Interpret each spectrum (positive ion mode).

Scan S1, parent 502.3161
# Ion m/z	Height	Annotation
459.2452	30.03
441.2348	4.77
339.2870	11.22	C21H39O3+
189.1109	16.16	C9H17O4+
171.1004	23.47	C9H15O3+
164.0073	6.87
153.0901	9.07	C9H13O2+
149.0952	24.49	C10H13O+
133.1004	100.00	C10H13+
127.0746	4.14	C7H11O2+
120.9654	5.45
111.0799	6.48	C7H11O+
Likely CCCc1ccc(C2OC(C(O)CO)C3OC(c4ccc(CCC)cc4)OC(CCC)C3O2)cc1 (C29H40O6, [M+NH4]+). Likely class: Benzene and substituted derivatives. RT = 3.9 min Collision energy 27.
Candidates for C29H40O6 [M+NH4]+, with the chance of each: CCCc1ccc(C2OC(C(O)CO)C3OC(c4ccc(CCC)cc4)OC(CCC)C3O2)cc1, p=0.90; something else, p=0.10

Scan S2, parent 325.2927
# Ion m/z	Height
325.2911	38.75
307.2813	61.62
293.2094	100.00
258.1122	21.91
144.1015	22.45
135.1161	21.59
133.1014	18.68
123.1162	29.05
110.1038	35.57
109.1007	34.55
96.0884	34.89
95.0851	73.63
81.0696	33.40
Composition C20H38NO2+; not identified further. The selected precursor is its M+1 isotope peak. RT = 4.0 min Collision energy 27.

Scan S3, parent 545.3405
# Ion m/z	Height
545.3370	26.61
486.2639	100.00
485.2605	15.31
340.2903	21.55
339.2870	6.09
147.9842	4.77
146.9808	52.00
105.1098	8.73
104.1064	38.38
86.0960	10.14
Composition C26H52NNaO7P+; not identified further. The selected precursor is its M+1 isotope peak. RT = 3.9 min Collision energy 27.

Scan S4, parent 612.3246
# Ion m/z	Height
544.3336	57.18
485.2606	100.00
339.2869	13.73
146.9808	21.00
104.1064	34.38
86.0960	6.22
By mass alone: 104.1064 C5H14NO+, 86.0960 C5H12N+. RT = 4.0 min Collision energy 27.

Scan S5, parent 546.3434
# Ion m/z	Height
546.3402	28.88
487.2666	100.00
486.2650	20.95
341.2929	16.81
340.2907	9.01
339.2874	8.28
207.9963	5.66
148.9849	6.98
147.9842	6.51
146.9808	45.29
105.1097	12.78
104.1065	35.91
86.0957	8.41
Ion formula probably C26H52NNaO7P+. The selected precursor is its M+2 isotope peak. RT = 4.0 min Collision energy 27.

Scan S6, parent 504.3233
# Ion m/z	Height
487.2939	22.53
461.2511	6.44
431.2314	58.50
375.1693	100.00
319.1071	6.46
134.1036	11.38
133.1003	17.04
Ion formula probably C29H44NO6+. The selected precursor is its M+2 isotope peak. RT = 4.0 min Collision energy 27.

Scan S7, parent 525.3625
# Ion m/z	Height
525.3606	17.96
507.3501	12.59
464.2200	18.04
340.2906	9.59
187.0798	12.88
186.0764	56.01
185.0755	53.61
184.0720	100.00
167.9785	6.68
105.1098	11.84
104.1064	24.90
Precursor loses H2O to 507.3501. By mass alone: 104.1064 C5H14NO+. RT = 3.9 min Collision energy 27.

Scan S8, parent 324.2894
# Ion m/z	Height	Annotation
324.2877	41.97	precursor
307.2607	43.63	C20H35O2+ (loss of NH3)
306.2771	82.28	C20H36NO+ (loss of H2O)
289.8274	5.07
263.2351	13.35	C18H31O+ (loss of C2H7NO)
245.2247	18.91	C18H29+ (loss of C2H9NO2)
212.0637	4.53
189.1624	6.00
179.1786	5.90	C13H23+
175.1471	10.77	C13H19+
163.1470	12.87	C12H19+
161.1310	18.57	C12H17+
149.1315	11.66	C11H17+
147.1158	13.93	C11H15+
146.9954	4.94
137.1315	21.15	C10H17+
135.1158	14.21	C10H15+
133.1001	18.90	C10H13+
123.1161	27.15	C9H15+
121.1004	30.32	C9H13+
119.0847	17.07	C9H11+
111.0797	7.93	C7H11O+
109.1006	56.35	C8H13+
107.0850	18.37	C8H11+
105.0693	11.02	C8H9+
101.8629	4.62
101.0248	4.93
99.0797	5.44	C6H11O+
97.1005	21.61	C7H13+
97.0642	13.51	C6H9O+
95.0851	100.00	C7H11+
93.0692	20.00	C7H9+
91.0535	7.51	C7H7+
83.0849	20.08	C6H11+
81.0695	82.08	C6H9+
79.0537	10.36	C6H7+
C20H38NO2+; most likely C20H37NO2 as [M+H]+. No structure assigned. RT = 3.9 min Collision energy 27.

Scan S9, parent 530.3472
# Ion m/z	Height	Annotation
189.1108	19.38	C9H17O4+
171.1004	23.23	C9H15O3+
153.0901	7.10	C9H13O2+
149.0952	20.21	C10H13O+
133.1004	100.00	C10H13+
111.0798	4.64	C7H11O+
C31H48NO6+; most likely C31H44O6 as [M+NH4]+. No structure assigned. RT = 4.0 min Collision energy 27.

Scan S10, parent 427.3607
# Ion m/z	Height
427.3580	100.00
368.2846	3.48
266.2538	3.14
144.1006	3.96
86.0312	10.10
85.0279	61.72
Composition C25H48NO4+; not identified further. The selected precursor is its M+1 isotope peak. RT = 3.9 min Collision energy 27.

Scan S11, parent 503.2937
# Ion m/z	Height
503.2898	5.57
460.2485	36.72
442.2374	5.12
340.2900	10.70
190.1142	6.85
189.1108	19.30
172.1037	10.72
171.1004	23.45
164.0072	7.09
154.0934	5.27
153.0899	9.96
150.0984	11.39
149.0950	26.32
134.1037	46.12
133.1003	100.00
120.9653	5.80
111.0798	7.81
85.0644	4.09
Probably LPE 18:1, C23H46NO7P, as [M+Na]+. The selected precursor is its M+1 isotope peak. The spectrum may be mixed. RT = 3.9 min Collision energy 27.

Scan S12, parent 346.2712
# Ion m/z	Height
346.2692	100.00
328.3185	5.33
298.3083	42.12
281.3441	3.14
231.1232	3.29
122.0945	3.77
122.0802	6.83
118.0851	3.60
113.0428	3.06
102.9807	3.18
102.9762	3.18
Composition C20H37NNaO2+; not identified further. Another ion of the same compound would help confirm this. RT = 4.0 min Collision energy 27.

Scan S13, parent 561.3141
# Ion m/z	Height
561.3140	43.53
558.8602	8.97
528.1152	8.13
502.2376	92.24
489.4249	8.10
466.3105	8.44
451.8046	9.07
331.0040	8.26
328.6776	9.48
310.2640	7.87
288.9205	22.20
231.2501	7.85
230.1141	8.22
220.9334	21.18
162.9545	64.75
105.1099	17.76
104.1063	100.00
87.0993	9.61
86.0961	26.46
Probably LPC 18:1, C26H52NO7P, as [M+K]+. The selected precursor is its M+1 isotope peak. RT = 3.9 min Collision energy 27.

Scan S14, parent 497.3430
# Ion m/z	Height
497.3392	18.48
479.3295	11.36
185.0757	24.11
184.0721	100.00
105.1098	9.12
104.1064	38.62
Composition C24H51NO7P+; not identified further. Likely class: Glycerophospholipids. The selected precursor is its M+1 isotope peak. RT = 4.0 min Collision energy 27.

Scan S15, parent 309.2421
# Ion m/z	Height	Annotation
277.2142	100.00	C18H29O2+ (loss of CH4O)
259.2045	9.64	C18H27O+ (loss of CH6O2)
249.2192	10.85	C17H29O+ (loss of C2H4O2)
241.1934	14.65	C18H25+ (loss of CH8O3)
231.2094	12.34	C17H27+ (loss of C2H6O3)
179.1418	62.01	C12H19O+
171.1154	17.41
165.1264	10.78	C11H17O+
163.1468	9.67	C12H19+
161.1313	39.70	C12H17+
153.0897	11.43	C9H13O2+
151.1108	85.50	C10H15O+
149.1314	19.52	C11H17+
147.1159	32.57	C11H15+
135.1160	43.97	C10H15+
135.0795	14.47	C9H11O+
133.1006	36.16	C10H13+
131.0849	10.45	C10H11+
125.0952	28.49	C8H13O+
123.1161	10.24	C9H15+
121.1004	39.06	C9H13+
119.0846	19.20	C9H11+
117.0692	9.05	C9H9+
109.1006	29.03	C8H13+
107.0849	57.96	C8H11+
105.0693	25.49	C8H9+
99.0797	16.27	C6H11O+
97.1005	19.89	C7H13+
95.0851	25.27	C7H11+
95.0487	30.71	C6H7O+
93.0694	60.11	C7H9+
91.0536	15.48	C7H7+
83.0850	13.43	C6H11+
83.0486	10.16	C5H7O+
81.0695	45.75	C6H9+
79.0537	18.49	C6H7+
Probably FA 18:3;O methyl ester, C19H32O3, as [M+H]+. RT = 4.0 min Collision energy 27.

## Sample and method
Organism: Helicoverpa armigera
Acquired on: Thermo Fusion Tribrid Orbitrap
Study design: Helicoverpa armigera larvae were fed an artificial diet with or without a recombinant Capsicum annuum protease inhibitor (rCanPI-7). Whole larvae were sampled at early, mid and late response times for lipidomics to study metabolic and lipid adaptation to dietary protease inhibitor stress.
Sample: treatment: artificial diet (control); material: whole larvae; time: late response (48 h); medium: artificial diet; method: positive mode
Dataset: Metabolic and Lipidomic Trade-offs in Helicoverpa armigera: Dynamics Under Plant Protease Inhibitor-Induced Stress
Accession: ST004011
